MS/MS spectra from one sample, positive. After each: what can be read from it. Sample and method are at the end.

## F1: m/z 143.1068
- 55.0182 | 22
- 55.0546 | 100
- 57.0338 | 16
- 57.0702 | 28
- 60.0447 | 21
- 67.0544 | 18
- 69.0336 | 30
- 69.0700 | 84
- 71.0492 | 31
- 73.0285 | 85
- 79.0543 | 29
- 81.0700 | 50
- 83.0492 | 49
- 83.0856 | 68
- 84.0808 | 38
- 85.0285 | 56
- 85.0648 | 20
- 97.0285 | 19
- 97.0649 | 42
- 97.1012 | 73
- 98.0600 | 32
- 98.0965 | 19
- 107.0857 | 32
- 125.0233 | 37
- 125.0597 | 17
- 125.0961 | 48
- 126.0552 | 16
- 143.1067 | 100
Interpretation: Precursor loses H2O to 125.0961, CH2O2 to 97.1012, C2H6O to 97.0649, C2H4O2 to 83.0856. Fragments with one fitting formula: 125.0961 C8H13O+, 98.0965 C6H12N+, 98.0600 C5H8NO+, 97.1012 C7H13+, 97.0649 C6H9O+, 85.0648 C5H9O+, 85.0285 C4H5O2+, 84.0808 C5H10N+, 83.0856 C6H11+, 83.0492 C5H7O+, 81.0700 C6H9+, 73.0285 C3H5O2+, 71.0492 C4H7O+, 69.0700 C5H9+, 69.0336 C4H5O+, 67.0544 C5H7+, 57.0702 C4H9+, 57.0338 C3H5O+, 55.0546 C4H7+, 55.0182 C3H3O+. No confident formula. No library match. Observed at 0.1 min.

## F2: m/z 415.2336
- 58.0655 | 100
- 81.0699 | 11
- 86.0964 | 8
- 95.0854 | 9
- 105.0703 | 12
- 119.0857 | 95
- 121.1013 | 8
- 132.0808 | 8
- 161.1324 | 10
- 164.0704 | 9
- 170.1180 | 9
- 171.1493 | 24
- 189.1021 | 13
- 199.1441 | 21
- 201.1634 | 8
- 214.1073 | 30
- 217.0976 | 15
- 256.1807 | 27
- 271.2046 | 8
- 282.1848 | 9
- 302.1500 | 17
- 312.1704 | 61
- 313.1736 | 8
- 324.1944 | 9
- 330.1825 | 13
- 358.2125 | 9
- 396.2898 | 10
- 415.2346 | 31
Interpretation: [M+H]+ of C22H30N4O4; a weak lead is Tentoxin, CC(C)CC1NC(=O)C(C)N(C)C(=O)CNC(=O)C(=Cc2ccccc2)N(C)C1=O or something close to it. Likely class: Carboxylic acids and derivatives. Observed at 0.2 min.
Possible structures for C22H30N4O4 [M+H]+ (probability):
- 0.68 Tentoxin, CC(C)CC1NC(=O)C(C)N(C)C(=O)CNC(=O)C(=Cc2ccccc2)N(C)C1=O
- 0.03 CC(C)CC1NC(=O)C(=Cc2ccccc2)N(C)C(=O)CNC(=O)C(C)N(C)C1=O
- 0.29 other
Peaks:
- 58.0655 C3H8N+
- 81.0699 C6H9+
- 86.0964 C5H12N+
- 95.0854 C7H11+
- 105.0703 C8H9+
- 119.0857 C9H11+
- 121.1013 C9H13+
- 132.0808 C9H10N+
- 161.1324 C12H17+
- 164.0704 C9H10NO2+
- 170.1180 C9H16NO2+
- 171.1493 C9H19N2O+
- 189.1021 C11H13N2O+
- 199.1441 C10H19N2O2+
- 201.1634 C15H21+
- 214.1073 C10H16NO4+
- 217.0976 C12H13N2O2+ loss of C10H18N2O2
- 256.1807 C16H22N3+ loss of C6H9NO4
- 282.1848 C19H24NO+ loss of C3H7N3O3
- 302.1500 C16H20N3O3+ loss of C6H11NO
- 312.1704 C18H22N3O2+ loss of C4H9NO2
- 330.1825 C20H26O4+•
- 358.2125 C20H28N3O3+ loss of C2H3NO
- 415.2346 C22H31N4O4+ (precursor)

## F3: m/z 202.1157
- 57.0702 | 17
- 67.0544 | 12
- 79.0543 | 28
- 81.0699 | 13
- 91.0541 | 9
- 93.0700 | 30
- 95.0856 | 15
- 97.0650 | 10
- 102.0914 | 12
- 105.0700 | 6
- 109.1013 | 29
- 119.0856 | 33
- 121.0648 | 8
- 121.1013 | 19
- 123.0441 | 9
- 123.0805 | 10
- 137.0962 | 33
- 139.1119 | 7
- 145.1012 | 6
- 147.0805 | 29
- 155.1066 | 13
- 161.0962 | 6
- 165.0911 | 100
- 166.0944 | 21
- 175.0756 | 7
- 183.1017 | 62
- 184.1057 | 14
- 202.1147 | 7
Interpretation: C10H17O4+; most likely C10H16O4 as [M+H]+. No structure assigned. The selected precursor is its M+1 isotope peak. Observed at 0.2 min.

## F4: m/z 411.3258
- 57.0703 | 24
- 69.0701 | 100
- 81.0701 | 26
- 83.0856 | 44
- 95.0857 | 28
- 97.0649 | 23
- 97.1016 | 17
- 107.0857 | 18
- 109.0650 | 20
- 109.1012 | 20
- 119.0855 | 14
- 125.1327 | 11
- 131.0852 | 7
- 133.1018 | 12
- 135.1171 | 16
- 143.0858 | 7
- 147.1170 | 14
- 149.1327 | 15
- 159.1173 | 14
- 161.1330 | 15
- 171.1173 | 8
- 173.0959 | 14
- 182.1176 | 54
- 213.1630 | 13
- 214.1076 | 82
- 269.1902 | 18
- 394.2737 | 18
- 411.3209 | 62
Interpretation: Fragments with one fitting formula: 171.1173 C13H15+, 161.1330 C12H17+, 159.1173 C12H15+, 149.1327 C11H17+, 147.1170 C11H15+, 143.0858 C11H11+, 135.1171 C10H15+, 131.0852 C10H11+, 125.1327 C9H17+, 119.0855 C9H11+, 109.1012 C8H13+, 109.0650 C7H9O+, 107.0857 C8H11+, 97.1016 C7H13+, 97.0649 C6H9O+, 95.0857 C7H11+, 83.0856 C6H11+, 81.0701 C6H9+, 69.0701 C5H9+, 57.0703 C4H9+. No confident formula. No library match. Observed at 0.2 min.

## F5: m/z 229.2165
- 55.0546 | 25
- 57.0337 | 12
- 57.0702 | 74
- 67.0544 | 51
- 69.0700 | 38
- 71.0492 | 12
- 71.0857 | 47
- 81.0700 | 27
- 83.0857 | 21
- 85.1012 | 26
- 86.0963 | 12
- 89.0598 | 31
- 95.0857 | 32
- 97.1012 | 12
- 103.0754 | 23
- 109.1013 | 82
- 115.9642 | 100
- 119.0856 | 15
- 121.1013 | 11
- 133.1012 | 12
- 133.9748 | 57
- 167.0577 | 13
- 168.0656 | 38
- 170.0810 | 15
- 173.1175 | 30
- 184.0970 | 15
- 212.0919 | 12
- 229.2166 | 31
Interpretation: Fragments with one fitting formula: 103.0754 C5H11O2+, 97.1012 C7H13+, 89.0598 C4H9O2+, 85.1012 C6H13+, 83.0857 C6H11+, 71.0857 C5H11+, 71.0492 C4H7O+, 69.0700 C5H9+, 57.0702 C4H9+, 57.0337 C3H5O+, 55.0546 C4H7+. No confident formula. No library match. Observed at 0.2 min.

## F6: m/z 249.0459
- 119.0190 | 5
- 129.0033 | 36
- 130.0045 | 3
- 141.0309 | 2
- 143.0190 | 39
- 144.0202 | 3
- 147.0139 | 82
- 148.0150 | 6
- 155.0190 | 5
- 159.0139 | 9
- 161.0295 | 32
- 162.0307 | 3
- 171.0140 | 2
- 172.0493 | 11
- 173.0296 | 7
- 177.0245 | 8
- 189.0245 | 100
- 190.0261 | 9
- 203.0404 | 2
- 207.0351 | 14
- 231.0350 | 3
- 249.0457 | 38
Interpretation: Precursor loses C2H2O to 207.0351, C2H4O2 to 189.0245. No confident formula. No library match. Observed at 0.2 min.

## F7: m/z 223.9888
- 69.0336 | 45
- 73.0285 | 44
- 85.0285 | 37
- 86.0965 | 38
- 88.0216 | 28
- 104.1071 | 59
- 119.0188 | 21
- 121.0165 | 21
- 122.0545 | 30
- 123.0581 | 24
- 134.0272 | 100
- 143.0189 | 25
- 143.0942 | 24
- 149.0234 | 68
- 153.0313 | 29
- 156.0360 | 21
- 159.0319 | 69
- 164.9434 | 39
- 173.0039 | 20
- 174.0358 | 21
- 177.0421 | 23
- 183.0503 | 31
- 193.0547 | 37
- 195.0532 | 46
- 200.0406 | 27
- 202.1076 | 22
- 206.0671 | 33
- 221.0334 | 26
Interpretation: Likely inorganic or metal-containing ion. A better scan would help confirm this. Observed at 0.2 min.

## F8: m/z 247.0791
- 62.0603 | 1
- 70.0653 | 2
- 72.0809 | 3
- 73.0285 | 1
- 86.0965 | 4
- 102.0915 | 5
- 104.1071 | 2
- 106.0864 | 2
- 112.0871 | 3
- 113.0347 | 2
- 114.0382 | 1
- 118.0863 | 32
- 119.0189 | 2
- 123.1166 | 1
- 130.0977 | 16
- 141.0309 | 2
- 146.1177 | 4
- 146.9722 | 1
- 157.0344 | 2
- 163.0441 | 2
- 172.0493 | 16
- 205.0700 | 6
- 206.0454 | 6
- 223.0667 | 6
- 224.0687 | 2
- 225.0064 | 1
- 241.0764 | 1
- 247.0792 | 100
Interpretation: Fragments with one fitting formula: 113.0347 C4H5N2O2+, 112.0871 C5H10N3+, 72.0809 C4H10N+, 70.0653 C4H8N+. No confident formula. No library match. Observed at 0.3 min.

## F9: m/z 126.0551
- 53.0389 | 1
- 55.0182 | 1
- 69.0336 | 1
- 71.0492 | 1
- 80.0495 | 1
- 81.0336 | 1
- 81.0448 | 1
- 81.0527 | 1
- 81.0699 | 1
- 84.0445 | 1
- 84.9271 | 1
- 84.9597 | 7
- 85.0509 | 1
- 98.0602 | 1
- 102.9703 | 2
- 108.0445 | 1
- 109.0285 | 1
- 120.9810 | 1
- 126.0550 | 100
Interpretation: Ion formula C6H8NO2+; adduct and structure open. Possibly formed in the source. Observed at 0.3 min.

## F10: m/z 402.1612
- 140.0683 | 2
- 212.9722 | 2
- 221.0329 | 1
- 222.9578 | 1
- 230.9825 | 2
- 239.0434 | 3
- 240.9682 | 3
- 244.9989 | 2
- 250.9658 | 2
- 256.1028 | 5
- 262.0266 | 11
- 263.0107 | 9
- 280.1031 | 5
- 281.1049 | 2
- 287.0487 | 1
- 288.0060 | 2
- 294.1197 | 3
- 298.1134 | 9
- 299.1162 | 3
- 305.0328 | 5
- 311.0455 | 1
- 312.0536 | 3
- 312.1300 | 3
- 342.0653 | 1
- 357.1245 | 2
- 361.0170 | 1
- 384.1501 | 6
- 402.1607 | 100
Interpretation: Likely metal adduct ion. Observed at 0.3 min.

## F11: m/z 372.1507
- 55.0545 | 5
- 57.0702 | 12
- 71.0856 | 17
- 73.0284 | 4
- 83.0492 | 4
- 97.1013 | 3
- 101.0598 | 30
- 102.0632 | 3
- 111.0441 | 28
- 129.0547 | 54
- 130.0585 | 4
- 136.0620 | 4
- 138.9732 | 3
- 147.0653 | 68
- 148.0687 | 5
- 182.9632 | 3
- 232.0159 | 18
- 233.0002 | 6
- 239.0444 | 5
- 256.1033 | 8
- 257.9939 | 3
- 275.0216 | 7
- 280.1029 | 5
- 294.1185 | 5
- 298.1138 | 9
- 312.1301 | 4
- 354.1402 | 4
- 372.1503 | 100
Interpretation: Ranked ion formulas (unconfirmed): C13H26NO11+ 0.75. Under C13H26NO11+: fragments: 354.1402 C13H24NO10+, 298.1138 C10H20NO9+, 294.1185 C11H20NO8+, 280.1029 C10H18NO8+, 256.1033 C8H18NO8+, 147.0653 C6H11O4+, 129.0547 C6H9O3+, 111.0441 C6H7O2+, 101.0598 C5H9O2+, 97.1013 C7H13+, 83.0492 C5H7O+, 73.0284 C3H5O2+, 71.0856 C5H11+, 57.0702 C4H9+, 55.0545 C4H7+. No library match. Observed at 0.3 min.

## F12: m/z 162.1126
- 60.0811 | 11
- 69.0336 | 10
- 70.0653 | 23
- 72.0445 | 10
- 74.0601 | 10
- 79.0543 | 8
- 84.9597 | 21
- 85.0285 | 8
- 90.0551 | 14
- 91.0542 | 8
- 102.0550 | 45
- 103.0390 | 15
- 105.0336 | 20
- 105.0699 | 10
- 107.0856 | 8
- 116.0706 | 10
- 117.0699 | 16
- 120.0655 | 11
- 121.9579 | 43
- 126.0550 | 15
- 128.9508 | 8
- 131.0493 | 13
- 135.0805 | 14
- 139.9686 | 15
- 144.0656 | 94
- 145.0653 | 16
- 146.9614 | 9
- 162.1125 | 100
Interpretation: Ion formula C7H16NO3+; adduct and structure open. Observed at 0.3 min.

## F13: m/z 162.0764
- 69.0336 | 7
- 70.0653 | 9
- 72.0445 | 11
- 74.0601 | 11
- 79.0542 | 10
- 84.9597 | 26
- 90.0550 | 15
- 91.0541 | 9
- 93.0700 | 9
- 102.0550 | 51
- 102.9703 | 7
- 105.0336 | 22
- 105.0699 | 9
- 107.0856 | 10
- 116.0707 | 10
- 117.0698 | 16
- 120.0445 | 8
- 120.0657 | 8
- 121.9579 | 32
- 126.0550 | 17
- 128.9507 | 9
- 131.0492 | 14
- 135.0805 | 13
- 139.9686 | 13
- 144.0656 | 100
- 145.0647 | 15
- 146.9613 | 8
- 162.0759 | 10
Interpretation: C6H12NO4+; most likely C6H11NO4 as [M+H]+. No structure assigned. Observed at 0.4 min.
Peaks:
- 69.0336 C4H5O+ loss of C2H7NO3
- 70.0653 C4H8N+ loss of C2H4O4
- 72.0445 C3H6NO+ loss of C3H6O3
- 74.0601 C3H8NO+ loss of C3H4O3
- 90.0550 C3H8NO2+ loss of C3H4O2
- 102.0550 C4H8NO2+ loss of C2H4O2
- 116.0707 C5H10NO2+ loss of CH2O2
- 120.0657 C4H10NO3+ loss of C2H2O
- 126.0550 C6H8NO2+ loss of 2 H2O
- 144.0656 C6H10NO3+ loss of H2O
- 162.0759 C6H12NO4+ (precursor)

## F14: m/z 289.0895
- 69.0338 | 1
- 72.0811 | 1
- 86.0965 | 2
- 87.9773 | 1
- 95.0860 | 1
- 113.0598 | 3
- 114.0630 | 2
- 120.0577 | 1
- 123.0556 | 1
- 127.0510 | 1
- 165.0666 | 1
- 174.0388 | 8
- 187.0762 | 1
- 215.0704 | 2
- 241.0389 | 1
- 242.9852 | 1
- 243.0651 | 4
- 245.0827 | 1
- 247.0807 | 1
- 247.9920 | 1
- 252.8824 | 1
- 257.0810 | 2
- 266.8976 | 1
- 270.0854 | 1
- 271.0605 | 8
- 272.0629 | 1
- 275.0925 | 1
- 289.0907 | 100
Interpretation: Fragments with one fitting formula: 123.0556 C6H7N2O+, 113.0598 C6H9O2+, 95.0860 C7H11+, 86.0965 C5H12N+, 72.0811 C4H10N+, 69.0338 C4H5O+. No confident formula. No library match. Observed at 0.4 min.

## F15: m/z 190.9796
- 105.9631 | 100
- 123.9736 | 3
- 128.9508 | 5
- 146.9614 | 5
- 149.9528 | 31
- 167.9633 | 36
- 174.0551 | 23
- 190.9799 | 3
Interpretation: Likely inorganic or metal-containing ion. Observed at 0.5 min.

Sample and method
Organism: Alternaria
MS platform: Q Exactive
Preparation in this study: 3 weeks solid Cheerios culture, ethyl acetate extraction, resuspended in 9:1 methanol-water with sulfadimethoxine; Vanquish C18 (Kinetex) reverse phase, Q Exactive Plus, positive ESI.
Sample: time: 3 weeks; extract: ethyl acetate; material: fungal culture extract; method: C18 reverse phase, positive ESI, Q Exactive
Title: Chemical and Genetic Fungal Diversity
